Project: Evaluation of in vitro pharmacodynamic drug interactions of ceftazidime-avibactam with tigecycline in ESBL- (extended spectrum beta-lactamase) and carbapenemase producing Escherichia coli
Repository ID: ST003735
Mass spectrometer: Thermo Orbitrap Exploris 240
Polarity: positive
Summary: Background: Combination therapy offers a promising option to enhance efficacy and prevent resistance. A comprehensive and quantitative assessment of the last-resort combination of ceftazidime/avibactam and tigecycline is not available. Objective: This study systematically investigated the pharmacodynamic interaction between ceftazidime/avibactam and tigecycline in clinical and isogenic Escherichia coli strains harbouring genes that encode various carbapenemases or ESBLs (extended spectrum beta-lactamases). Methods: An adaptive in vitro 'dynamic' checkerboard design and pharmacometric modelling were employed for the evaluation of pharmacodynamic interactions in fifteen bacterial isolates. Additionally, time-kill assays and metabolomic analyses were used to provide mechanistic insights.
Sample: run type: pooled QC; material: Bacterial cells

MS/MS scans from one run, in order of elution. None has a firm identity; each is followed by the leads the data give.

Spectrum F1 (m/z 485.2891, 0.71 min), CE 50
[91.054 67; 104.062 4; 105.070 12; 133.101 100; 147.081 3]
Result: Likely CCCc1ccc(C2OC(C(O)CO)C3OC(c4ccc(CCC)cc4)OC(CCC)C3O2)cc1 (C29H40O6, [M+H]+). Class: Benzene and substituted derivatives.
Peaks: 91.054 = C7H7+ benzyl/tropylium | 105.070 = C8H9+ | 133.101 = C10H13+
Ranked candidates for C29H40O6 [M+H]+: 87% CCCc1ccc(C2OC(C(O)CO)C3OC(c4ccc(CCC)cc4)OC(CCC)C3O2)cc1 | 13% something else

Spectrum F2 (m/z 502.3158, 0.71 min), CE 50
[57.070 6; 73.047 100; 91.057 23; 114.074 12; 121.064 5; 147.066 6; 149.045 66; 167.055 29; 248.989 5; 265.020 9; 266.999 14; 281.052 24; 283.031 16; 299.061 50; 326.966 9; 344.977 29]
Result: Small ions: 147.066 C7H7N4+, 121.064 C8H9O+, 57.070 C4H9+. No formula scored well. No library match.

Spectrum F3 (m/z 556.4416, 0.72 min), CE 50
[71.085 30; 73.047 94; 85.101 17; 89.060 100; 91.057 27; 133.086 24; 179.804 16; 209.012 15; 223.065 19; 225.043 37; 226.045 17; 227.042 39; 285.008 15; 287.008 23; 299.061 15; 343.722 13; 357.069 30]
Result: Tentatively Octaethylene glycol monododecyl ether, CCCCCCCCCCCCOCCOCCOCCOCCOCCOCCOCCOCCO or a related isomer (C28H58O9, [M+NH4]+). The spectrum may be mixed.

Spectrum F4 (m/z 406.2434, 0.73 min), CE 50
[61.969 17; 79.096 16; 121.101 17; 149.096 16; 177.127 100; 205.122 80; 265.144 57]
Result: Ion C19H36NO8+, likely [M+NH4]+ of C19H32O8; structure open.
Peaks: 121.101 = C9H13+ | 149.096 = C10H13O+ | 177.127 = C12H17O+ | 205.122 = C13H17O2+

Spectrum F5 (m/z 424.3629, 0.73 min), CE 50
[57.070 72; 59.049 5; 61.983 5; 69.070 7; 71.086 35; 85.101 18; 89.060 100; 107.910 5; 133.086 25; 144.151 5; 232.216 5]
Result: Tentatively Laureth-5, CCCCCCCCCCCCOCCOCCOCCOCCOCCO or a related isomer (C22H46O6, [M+NH4]+). Class: Organooxygen compounds.
Peaks: 57.070 = C4H9+ | 59.049 = C3H7O+ | 69.070 = C5H9+ | 71.086 = C5H11+ | 85.101 = C6H13+
Ranked candidates for C22H46O6 [M+NH4]+: 66% Laureth-5, CCCCCCCCCCCCOCCOCCOCCOCCOCCO | 7% CCCCCC(C)CCCCCOCCOCCOCCOCCOCCO | 6% CCCCCCCCC(C)CCOCCOCCOCCOCCOCCO | 3% CCCCCCC(C)CCCCOCCOCCOCCOCCOCCO | 18% something else

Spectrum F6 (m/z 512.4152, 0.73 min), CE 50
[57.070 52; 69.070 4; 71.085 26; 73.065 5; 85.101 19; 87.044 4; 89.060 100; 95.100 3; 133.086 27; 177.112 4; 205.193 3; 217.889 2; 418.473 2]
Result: Tentatively Dodecylheptaglycol, CCCCCCCCCCCCOCCOCCOCCOCCOCCOCCOCCO or a related isomer (C26H54O8, [M+NH4]+). Class: Organooxygen compounds.
Peaks: 57.070 = C4H9+ | 69.070 = C5H9+ | 71.085 = C5H11+ | 73.065 = C4H9O+ | 85.101 = C6H13+ | 87.044 = C4H7O2+ | 89.060 = C4H9O2+ | 133.086 = C6H13O3+ | 177.112 = C8H17O4+
Ranked candidates for C26H54O8 [M+NH4]+: 53% Dodecylheptaglycol, CCCCCCCCCCCCOCCOCCOCCOCCOCCOCCOCCO | 47% something else

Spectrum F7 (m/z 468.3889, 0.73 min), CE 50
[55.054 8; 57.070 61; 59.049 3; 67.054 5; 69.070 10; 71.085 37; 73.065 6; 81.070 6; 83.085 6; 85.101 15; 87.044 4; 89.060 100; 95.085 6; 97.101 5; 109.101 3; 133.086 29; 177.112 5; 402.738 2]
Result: Tentatively Hexaethylene glycol monododecyl ether, CCCCCCCCCCCCOCCOCCOCCOCCOCCOCCO or a related isomer (C24H50O7, [M+NH4]+). Class: Organooxygen compounds.
Peaks: 55.054 = C4H7+ | 57.070 = C4H9+ | 67.054 = C5H7+ | 69.070 = C5H9+ | 71.085 = C5H11+ | 73.065 = C4H9O+ | 81.070 = C6H9+ | 83.085 = C6H11+ | 85.101 = C6H13+ | 87.044 = C4H7O2+ | 95.085 = C7H11+ | 97.101 = C7H13+
Ranked candidates for C24H50O7 [M+NH4]+: 54% Hexaethylene glycol monododecyl ether, CCCCCCCCCCCCOCCOCCOCCOCCOCCOCCO | 46% something else

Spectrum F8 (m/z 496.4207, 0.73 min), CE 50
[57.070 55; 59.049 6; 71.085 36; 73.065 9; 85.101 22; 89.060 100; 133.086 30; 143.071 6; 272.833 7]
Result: Tentatively 3,6,9,12,15,18-Hexaoxadotriacontan-1-ol, CCCCCCCCCCCCCCOCCOCCOCCOCCOCCOCCO or a related isomer (C26H54O7, [M+NH4]+). Class: Organooxygen compounds.
Peaks: 57.070 = C4H9+ | 59.049 = C3H7O+ | 71.085 = C5H11+ | 73.065 = C4H9O+ | 85.101 = C6H13+ | 143.071 = C7H11O3+
Ranked candidates for C26H54O7 [M+NH4]+: 57% 3,6,9,12,15,18-Hexaoxadotriacontan-1-ol, CCCCCCCCCCCCCCOCCOCCOCCOCCOCCOCCO | 43% something else

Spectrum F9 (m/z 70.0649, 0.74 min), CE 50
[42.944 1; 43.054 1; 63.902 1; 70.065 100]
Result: Composition C4H8N+; not identified further. This scan alone may not settle the call. The spectrum may be mixed.

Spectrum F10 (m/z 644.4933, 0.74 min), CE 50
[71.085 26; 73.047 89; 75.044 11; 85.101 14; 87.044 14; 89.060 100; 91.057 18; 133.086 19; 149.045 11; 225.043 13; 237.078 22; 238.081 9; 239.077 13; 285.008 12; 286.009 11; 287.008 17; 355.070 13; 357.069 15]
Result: Tentatively CCCCCCCCCCCCOCCOCCOCCOCCOCCOCCOCCOCCOCCOCCO or a related isomer (C32H66O11, [M+NH4]+).

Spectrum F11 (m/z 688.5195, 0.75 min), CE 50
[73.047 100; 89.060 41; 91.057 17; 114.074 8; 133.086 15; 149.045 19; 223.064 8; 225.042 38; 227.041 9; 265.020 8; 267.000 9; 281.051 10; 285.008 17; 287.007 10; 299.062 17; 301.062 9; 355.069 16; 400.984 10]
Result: Likely siloxane background ion. The spectrum may be mixed.

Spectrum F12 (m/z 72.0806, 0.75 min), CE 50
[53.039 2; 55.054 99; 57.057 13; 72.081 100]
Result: Composition C4H10N+; not identified further. May be an in-source fragment.
Peaks: 55.054 = C4H7+ | 72.081 = precursor

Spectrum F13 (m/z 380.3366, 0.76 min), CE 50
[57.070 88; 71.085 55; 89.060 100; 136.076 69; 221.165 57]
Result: Tentatively 3,6,9,12-Tetraoxatetracosan-1-ol, CCCCCCCCCCCCOCCOCCOCCOCCO or a related isomer (C20H42O5, [M+NH4]+).
Peaks: 57.070 = C4H9+ | 71.085 = C5H11+
Ranked candidates for C20H42O5 [M+NH4]+: 65% 3,6,9,12-Tetraoxatetracosan-1-ol, CCCCCCCCCCCCOCCOCCOCCOCCO | 35% something else

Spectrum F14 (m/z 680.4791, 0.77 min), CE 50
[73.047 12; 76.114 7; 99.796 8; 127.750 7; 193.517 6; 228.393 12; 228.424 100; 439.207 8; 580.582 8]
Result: Best ion formula, uncertain: C42H67NO4P+. This scan alone may not settle the call. Some main peaks are unassigned, so the spectrum may be mixed.

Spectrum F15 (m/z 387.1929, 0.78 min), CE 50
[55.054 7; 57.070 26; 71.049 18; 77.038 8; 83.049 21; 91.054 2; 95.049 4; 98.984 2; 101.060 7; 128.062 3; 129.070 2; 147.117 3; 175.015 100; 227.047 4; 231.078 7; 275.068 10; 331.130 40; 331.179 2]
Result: Best ion formula, uncertain: C21H27N2O5+.
